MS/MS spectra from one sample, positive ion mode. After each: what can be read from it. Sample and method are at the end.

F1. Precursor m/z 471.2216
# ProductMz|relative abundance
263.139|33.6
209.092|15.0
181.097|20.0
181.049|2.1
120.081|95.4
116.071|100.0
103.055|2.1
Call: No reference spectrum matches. No confident formula. By mass alone: 120.081 C8H10N+, 116.071 C5H10NO2+. Often a marker: 120.081 (phenylalanine immonium); isomers are possible. RT 158 s.

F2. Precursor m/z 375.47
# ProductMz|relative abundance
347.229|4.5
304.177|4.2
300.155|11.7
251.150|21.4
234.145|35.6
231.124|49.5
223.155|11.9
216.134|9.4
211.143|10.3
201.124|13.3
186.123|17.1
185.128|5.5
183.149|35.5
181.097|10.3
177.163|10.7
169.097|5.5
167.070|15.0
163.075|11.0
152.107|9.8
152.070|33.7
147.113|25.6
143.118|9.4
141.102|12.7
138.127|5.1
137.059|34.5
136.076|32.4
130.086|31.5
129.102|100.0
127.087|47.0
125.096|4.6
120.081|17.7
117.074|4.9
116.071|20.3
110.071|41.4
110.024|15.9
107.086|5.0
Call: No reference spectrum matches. No confident formula. By mass alone: 169.097 C8H13N2O2+, 152.107 C9H14NO+, 147.113 C6H15N2O2+, 143.118 C7H15N2O+, 141.102 C7H13N2O+, 138.127 C9H16N+, 136.076 C8H10NO+, 130.086 C6H12NO2+, 129.102 C6H13N2O+, 127.087 C6H11N2O+, 120.081 C8H10N+, 116.071 C5H10NO2+, 110.071 C5H8N3+, 110.024 C5H4NO2+, 107.086 C8H11+. Often a marker: 136.076 (tyrosine immonium), 120.081 (phenylalanine immonium), 110.071 (histidine immonium); isomers are possible. RT 156 s.

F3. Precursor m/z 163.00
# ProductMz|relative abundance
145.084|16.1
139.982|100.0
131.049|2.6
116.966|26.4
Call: Reads as inorganic or metal-containing ion. A better scan would help confirm this. RT 138 s.

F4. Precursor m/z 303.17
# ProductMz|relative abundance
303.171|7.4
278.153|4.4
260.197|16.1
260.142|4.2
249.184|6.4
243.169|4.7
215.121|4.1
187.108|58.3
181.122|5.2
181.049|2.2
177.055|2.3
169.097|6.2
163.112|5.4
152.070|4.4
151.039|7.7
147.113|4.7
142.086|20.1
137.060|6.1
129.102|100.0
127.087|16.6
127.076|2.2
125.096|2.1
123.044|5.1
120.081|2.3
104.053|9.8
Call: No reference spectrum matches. No confident formula. By mass alone: 169.097 C8H13N2O2+, 163.112 C11H15O+, 142.086 C7H12NO2+, 129.102 C6H13N2O+, 127.087 C6H11N2O+, 123.044 C7H7O2+. RT 140 s.

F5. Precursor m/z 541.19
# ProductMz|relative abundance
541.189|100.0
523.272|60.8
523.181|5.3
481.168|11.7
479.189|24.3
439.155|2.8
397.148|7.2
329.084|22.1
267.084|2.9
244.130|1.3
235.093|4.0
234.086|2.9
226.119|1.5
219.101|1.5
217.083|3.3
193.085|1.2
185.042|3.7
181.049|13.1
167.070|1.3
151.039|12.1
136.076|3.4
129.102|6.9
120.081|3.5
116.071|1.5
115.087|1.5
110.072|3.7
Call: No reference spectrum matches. No confident formula. By mass alone: 136.076 C8H10NO+, 129.102 C6H13N2O+, 120.081 C8H10N+. RT 146 s.

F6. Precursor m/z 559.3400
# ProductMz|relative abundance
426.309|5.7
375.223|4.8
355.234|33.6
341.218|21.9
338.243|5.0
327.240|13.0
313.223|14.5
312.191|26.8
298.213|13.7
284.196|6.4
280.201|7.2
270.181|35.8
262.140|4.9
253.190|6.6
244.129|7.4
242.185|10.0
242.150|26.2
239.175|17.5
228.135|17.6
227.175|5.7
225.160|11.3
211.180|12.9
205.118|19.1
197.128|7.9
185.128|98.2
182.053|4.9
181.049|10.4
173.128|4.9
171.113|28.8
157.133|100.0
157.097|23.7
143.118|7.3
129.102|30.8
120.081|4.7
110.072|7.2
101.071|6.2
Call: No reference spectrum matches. No confident formula. By mass alone: 171.113 C8H15N2O2+, 157.133 C8H17N2O+, 157.097 C7H13N2O2+, 143.118 C7H15N2O+, 129.102 C6H13N2O+, 101.071 C4H9N2O+. RT 149 s.

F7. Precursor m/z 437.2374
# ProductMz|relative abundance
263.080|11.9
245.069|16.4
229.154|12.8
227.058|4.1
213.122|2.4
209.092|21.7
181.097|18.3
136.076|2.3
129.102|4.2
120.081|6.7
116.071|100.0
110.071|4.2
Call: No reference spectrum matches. No confident formula. By mass alone: 120.081 C8H10N+, 116.071 C5H10NO2+. RT 147 s.

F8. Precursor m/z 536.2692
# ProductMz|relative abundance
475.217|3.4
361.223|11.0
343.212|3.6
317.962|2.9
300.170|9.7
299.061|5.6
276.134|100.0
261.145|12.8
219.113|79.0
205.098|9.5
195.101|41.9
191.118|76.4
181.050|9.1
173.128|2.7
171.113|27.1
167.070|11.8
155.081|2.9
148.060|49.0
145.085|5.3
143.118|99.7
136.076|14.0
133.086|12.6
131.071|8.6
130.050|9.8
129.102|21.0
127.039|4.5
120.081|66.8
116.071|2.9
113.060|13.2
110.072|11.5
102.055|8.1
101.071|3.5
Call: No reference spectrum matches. No confident formula. By mass alone: 171.113 C8H15N2O2+, 143.118 C7H15N2O+, 136.076 C8H10NO+, 133.086 C6H13O3+, 131.071 C6H11O3+, 130.050 C5H8NO3+, 129.102 C6H13N2O+, 120.081 C8H10N+, 113.060 C6H9O2+, 102.055 C4H8NO2+. Often a marker: 120.081 (phenylalanine immonium); isomers are possible. RT 149 s.

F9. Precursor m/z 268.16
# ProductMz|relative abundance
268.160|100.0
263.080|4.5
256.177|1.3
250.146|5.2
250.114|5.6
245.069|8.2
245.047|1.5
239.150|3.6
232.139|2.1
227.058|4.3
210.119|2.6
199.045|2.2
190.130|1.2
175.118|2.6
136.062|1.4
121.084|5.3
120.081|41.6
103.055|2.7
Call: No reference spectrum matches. No confident formula. RT 140 s.

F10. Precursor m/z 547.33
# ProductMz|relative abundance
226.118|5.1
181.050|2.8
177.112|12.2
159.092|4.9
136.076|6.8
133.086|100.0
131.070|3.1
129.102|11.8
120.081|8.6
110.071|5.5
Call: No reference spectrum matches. No confident formula. By mass alone: 136.076 C8H10NO+, 133.086 C6H13O3+, 129.102 C6H13N2O+, 120.081 C8H10N+, 110.071 C5H8N3+. Often a marker: 133.086 (polyethylene glycol unit); isomers are possible. RT 156 s.

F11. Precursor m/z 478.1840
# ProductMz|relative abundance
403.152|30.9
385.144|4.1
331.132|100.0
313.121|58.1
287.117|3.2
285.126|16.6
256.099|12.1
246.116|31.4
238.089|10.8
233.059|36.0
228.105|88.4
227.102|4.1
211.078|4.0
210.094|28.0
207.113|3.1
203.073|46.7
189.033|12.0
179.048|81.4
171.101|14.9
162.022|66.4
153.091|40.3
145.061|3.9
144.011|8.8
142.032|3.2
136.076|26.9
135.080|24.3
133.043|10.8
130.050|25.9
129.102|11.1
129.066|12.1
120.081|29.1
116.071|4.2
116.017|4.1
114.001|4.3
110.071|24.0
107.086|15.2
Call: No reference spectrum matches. No confident formula. By mass alone: 136.076 C8H10NO+, 135.080 C9H11O+, 130.050 C5H8NO3+, 129.102 C6H13N2O+, 129.066 C5H9N2O2+, 120.081 C8H10N+, 107.086 C8H11+. Often a marker: 136.076 (tyrosine immonium), 120.081 (phenylalanine immonium); isomers are possible. RT 161 s.

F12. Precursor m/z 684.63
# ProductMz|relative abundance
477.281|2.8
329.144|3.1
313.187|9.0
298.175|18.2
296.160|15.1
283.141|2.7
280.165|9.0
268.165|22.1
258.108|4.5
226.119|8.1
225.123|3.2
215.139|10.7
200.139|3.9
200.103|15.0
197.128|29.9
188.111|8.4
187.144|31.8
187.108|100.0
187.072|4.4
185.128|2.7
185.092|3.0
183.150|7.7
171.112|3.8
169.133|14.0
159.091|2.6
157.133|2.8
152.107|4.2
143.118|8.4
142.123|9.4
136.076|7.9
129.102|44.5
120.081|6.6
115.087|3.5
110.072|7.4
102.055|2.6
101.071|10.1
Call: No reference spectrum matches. No confident formula. By mass alone: 169.133 C9H17N2O+, 143.118 C7H15N2O+, 142.123 C8H16NO+, 136.076 C8H10NO+, 129.102 C6H13N2O+, 120.081 C8H10N+, 101.071 C4H9N2O+. RT 161 s.

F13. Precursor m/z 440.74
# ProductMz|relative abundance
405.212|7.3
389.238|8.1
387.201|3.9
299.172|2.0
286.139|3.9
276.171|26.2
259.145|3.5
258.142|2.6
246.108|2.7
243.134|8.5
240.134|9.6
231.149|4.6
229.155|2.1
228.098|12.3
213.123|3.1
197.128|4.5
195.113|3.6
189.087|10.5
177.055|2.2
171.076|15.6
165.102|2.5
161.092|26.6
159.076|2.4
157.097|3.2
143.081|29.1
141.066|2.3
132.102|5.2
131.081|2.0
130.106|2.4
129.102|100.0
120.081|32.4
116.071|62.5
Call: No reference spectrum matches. No confident formula. By mass alone: 171.076 C7H11N2O3+, 161.092 C6H13N2O3+, 143.081 C6H11N2O2+, 132.102 C6H14NO2+, 129.102 C6H13N2O+, 120.081 C8H10N+, 116.071 C5H10NO2+. Often a marker: 120.081 (phenylalanine immonium); isomers are possible. RT 154 s.

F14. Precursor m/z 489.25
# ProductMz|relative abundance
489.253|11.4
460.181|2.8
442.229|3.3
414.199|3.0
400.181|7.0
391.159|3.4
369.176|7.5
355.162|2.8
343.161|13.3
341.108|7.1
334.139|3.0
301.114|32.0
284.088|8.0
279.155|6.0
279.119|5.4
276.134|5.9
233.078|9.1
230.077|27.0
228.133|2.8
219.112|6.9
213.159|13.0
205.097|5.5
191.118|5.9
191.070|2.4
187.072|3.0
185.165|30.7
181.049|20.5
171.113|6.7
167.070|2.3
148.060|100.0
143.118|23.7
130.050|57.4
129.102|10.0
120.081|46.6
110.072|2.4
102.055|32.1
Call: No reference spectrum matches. No confident formula. By mass alone: 171.113 C8H15N2O2+, 143.118 C7H15N2O+, 130.050 C5H8NO3+, 129.102 C6H13N2O+, 120.081 C8H10N+, 102.055 C4H8NO2+. Often a marker: 120.081 (phenylalanine immonium); isomers are possible. RT 170 s.

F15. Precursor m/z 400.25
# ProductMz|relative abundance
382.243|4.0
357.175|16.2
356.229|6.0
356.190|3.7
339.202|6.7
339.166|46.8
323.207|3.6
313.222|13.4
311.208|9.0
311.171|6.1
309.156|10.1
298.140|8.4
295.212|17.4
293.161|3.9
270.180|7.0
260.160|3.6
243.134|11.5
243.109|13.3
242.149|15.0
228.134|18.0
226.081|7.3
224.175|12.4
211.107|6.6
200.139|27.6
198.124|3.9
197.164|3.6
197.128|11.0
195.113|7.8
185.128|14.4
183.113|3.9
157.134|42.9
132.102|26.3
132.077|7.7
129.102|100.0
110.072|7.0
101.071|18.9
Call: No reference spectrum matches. No confident formula. By mass alone: 157.134 C8H17N2O+, 132.102 C6H14NO2+, 129.102 C6H13N2O+, 101.071 C4H9N2O+. RT 142 s.

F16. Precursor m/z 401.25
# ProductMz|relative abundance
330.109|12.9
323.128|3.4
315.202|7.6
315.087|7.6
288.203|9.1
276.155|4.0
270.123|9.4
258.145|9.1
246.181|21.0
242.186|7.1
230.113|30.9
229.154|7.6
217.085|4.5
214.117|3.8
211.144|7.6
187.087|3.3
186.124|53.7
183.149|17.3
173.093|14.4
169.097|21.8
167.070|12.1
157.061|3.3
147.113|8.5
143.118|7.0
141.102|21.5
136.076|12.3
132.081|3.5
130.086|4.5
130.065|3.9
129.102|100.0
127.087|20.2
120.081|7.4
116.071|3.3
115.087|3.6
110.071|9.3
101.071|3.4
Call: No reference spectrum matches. No confident formula. By mass alone: 147.113 C6H15N2O2+, 143.118 C7H15N2O+, 141.102 C7H13N2O+, 136.076 C8H10NO+, 129.102 C6H13N2O+, 127.087 C6H11N2O+, 120.081 C8H10N+. RT 140 s.

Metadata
The study covers: Homo sapiens, Felis catus
Instrument: qExactive
Preparation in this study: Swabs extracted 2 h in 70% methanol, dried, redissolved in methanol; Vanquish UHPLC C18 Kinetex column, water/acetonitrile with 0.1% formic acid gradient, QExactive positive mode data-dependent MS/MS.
Study design: Swab samples from skin, mouth, stool, fermented foods and household surfaces were collected from people who ferment foods at home, to study the chemical ecology of home food fermentation. Samples were analysed by untargeted LC-MS/MS within 48 hours of collection.
This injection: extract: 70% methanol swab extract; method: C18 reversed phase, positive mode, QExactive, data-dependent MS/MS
Study: Fermentation Festival Samples GNPS
